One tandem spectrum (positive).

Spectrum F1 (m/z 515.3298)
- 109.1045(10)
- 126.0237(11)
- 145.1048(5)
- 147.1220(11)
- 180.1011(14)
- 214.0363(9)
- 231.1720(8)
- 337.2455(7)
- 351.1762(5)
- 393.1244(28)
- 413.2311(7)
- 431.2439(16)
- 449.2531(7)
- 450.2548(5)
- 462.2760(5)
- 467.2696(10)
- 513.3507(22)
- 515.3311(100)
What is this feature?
Tentative composition C26H47N2O8+. The call may need more than this one scan. Retention time: 5.4 min.

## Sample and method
Source: Mus musculus
Instrument: maXis 4G
Treatment: taurocholic acid gavage
Time: time point 2
Extract: methanol-water (7:3)
Material: feces
Title: Bile acids gavage experiment
Accession: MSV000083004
